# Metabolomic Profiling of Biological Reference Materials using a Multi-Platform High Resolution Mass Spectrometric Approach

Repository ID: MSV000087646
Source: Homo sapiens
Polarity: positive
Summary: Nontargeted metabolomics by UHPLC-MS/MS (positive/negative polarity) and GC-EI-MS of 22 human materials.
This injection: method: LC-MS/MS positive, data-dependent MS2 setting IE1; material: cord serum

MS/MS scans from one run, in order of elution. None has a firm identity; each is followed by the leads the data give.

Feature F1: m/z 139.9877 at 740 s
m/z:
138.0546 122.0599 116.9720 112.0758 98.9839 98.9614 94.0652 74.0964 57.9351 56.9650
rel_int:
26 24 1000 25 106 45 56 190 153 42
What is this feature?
Reads as inorganic or metal-containing ion.

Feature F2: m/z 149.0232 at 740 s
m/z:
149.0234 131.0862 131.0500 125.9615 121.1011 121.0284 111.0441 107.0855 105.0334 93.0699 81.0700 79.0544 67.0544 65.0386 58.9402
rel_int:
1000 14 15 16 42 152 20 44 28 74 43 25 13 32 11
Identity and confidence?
Composition C8H5O3+; not identified further.

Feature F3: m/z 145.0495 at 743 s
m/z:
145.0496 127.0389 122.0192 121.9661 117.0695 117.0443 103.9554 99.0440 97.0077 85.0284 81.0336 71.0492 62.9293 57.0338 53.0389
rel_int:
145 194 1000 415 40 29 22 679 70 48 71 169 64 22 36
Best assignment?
Composition C6H9O4+; not identified further. Possibly formed in the source. Much of the strong signal is not assigned to this ion.

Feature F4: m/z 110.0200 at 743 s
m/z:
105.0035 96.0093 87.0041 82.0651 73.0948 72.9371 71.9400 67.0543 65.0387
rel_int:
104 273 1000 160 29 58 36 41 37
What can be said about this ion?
Likely magnesium adduct ion: MgC2H4N3O+.

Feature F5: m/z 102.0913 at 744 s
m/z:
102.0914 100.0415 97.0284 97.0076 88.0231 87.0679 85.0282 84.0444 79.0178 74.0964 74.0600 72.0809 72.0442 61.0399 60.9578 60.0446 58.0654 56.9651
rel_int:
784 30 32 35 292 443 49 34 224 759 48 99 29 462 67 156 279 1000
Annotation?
Composition C5H12NO+; not identified further.

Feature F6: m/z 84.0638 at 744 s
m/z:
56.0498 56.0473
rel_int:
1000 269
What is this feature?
Best ion formula, uncertain: C4H7N2+. The selected precursor is its M+1 isotope peak.

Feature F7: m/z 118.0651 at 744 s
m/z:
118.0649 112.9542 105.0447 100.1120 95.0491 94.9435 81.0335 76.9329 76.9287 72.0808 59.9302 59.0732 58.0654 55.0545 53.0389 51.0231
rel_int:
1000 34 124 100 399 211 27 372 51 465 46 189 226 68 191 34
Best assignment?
Composition C8H8N+; not identified further.

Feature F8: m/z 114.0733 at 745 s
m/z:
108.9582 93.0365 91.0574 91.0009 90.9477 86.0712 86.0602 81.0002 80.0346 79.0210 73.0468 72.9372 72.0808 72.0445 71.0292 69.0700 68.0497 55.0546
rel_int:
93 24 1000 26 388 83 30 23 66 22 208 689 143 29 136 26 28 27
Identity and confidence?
Formula: undetermined. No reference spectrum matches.
